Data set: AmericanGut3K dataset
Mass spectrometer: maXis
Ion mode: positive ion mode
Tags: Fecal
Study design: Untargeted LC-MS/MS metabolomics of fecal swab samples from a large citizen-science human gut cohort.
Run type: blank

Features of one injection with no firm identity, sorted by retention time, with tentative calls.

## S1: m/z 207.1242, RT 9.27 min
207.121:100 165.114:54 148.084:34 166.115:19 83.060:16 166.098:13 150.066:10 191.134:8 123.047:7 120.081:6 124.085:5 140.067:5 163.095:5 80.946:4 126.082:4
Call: Losses from the precursor: C2H2O to 165.114. Small ions: 120.081 C8H10N+, 83.060 C4H7N2+. Formula: undetermined. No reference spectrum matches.

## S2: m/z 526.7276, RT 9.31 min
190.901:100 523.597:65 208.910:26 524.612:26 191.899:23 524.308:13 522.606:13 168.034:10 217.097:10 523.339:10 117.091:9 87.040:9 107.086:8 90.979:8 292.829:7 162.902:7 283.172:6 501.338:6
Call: Reads as inorganic or metal-containing ion. A better scan would help confirm this. (p = 0.76)

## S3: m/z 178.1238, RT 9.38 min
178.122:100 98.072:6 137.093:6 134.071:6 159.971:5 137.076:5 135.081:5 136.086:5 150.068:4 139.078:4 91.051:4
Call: Ion formula probably C11H16NO+. A better scan would help confirm this.

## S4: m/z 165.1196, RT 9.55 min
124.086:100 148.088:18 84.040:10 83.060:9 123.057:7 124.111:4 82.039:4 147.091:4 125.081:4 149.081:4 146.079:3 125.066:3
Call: Formula: undetermined. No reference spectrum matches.

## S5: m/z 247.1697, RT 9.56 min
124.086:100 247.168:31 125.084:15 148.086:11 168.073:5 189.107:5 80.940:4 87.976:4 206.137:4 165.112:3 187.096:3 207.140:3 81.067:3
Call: Ion formula probably C16H23O2+. A better scan would help confirm this. Some main peaks are unassigned, so the spectrum may be mixed.

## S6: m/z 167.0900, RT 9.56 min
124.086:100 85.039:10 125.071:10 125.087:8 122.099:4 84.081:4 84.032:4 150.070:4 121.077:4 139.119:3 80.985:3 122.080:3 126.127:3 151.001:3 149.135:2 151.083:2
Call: Small ions: 124.086 C6H10N3+, 85.039 C3H5N2O+. Formula: undetermined. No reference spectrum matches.

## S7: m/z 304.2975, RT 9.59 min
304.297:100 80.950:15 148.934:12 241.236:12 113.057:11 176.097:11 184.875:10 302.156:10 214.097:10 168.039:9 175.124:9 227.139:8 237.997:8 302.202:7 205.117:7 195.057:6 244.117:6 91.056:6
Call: Ion formula probably C21H38N+. A better scan would help confirm this.

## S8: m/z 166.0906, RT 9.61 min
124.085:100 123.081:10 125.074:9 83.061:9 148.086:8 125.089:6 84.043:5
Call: Formula: undetermined. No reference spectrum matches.

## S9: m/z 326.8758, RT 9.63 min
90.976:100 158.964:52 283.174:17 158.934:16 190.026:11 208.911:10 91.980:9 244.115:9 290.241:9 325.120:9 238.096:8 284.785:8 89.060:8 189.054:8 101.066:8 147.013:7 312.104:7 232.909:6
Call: Likely salt cluster ion: C2H6O6Cl2Na4K+. A better scan would help confirm this. (p = 0.94)

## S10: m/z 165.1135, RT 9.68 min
124.086:100[C6H10N3+ (loss of C2H3N)] 165.113:89[C8H13N4+ (precursor)] 148.084:21 84.047:19 83.058:19 125.077:9 122.063:6 149.078:6 150.068:6 127.047:6 131.061:5 124.112:5 123.074:4
Call: Composition C8H13N4+; not identified further. A better scan would help confirm this. (p = 0.93)

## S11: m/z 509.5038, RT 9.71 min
282.278:100[C18H36NO+] 254.248:79[C16H32NO+] 509.502:59[C32H65N2O2+ (precursor)] 299.305:29[C18H39N2O+] 271.284:19 281.295:19[C18H37N2+] 283.295:12 226.214:11 284.286:10 331.115:9 311.304:9[C19H39N2O+ (loss of C13H26O)] 507.311:9 283.271:8 195.006:8 342.120:8 170.031:7 325.094:7 107.971:7
Call: Ion formula probably C32H65N2O2+. A better scan would help confirm this. (p = 0.79)

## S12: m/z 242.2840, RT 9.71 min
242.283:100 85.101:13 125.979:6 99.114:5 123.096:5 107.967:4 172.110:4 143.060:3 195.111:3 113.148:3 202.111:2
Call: Composition C16H36N+; not identified further.

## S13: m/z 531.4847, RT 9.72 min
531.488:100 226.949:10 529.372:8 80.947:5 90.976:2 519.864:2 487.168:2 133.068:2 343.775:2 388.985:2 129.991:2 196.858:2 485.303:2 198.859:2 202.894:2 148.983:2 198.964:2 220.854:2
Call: Ion formula probably C32H64N2NaO2+. Another ion of the same compound would help confirm this.

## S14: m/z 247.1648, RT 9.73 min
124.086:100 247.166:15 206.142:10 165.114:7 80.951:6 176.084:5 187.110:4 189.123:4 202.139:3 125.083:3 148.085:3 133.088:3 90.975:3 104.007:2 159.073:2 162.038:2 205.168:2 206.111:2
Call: Ion formula probably C12H19N6+. A better scan would help confirm this.

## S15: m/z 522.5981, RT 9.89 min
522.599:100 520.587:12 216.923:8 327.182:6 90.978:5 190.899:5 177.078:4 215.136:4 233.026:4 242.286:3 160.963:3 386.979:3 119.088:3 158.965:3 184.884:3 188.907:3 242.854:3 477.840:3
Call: Ion formula probably C36H76N+.

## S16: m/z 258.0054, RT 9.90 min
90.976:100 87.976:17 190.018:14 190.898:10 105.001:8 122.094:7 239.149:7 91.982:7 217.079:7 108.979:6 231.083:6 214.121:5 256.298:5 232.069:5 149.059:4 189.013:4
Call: Reads as inorganic or metal-containing ion. A better scan would help confirm this. (p = 0.56)

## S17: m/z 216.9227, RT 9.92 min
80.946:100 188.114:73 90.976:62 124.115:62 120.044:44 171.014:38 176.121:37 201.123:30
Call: Likely salt cluster ion: C2H2O4ClNa4+. A better scan would help confirm this. (p = 0.95)

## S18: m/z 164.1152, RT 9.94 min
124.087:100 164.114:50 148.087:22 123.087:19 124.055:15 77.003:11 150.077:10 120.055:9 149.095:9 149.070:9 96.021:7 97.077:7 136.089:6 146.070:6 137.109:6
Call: Small ions: 97.077 C5H9N2+. Formula: undetermined. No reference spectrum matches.

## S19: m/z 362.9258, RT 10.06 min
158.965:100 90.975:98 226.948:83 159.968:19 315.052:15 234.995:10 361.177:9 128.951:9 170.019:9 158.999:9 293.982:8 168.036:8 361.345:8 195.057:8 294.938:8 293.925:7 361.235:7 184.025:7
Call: Reads as inorganic or metal-containing ion. (p = 0.80)

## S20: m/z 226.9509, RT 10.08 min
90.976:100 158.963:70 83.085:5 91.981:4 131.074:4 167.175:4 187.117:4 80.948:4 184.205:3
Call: Likely salt cluster ion: C3H3O6Na4+. (p = 0.97)

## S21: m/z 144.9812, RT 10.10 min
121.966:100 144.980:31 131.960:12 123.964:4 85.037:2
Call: Reads as inorganic or metal-containing ion. (p = 0.80)

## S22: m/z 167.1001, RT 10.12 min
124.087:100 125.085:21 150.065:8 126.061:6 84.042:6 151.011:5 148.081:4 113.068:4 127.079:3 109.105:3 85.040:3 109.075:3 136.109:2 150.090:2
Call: C8H12N3O+; most likely C8H11N3O as [M+H]+. No structure assigned. The selected precursor is its M+1 isotope peak. (p = 0.76)

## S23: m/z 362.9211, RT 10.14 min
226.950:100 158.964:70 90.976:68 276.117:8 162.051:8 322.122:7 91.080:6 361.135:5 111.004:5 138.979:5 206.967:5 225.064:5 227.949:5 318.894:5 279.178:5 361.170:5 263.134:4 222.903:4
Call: Reads as inorganic or metal-containing ion. (p = 0.80)

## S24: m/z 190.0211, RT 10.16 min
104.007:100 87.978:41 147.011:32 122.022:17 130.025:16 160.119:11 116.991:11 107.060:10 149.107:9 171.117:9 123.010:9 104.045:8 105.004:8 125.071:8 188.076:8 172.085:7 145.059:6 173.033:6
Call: Formula: undetermined. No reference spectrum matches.

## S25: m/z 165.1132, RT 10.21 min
124.086:100[C6H10N3+ (loss of C2H3N)] 165.112:86[C8H13N4+ (precursor)] 83.060:29[C4H7N2+ (loss of C4H6N2)] 125.074:21 148.083:18 107.055:8 123.078:7 147.092:7 137.104:6 137.896:6
Call: Composition C8H13N4+; not identified further. A better scan would help confirm this. (p = 0.95)
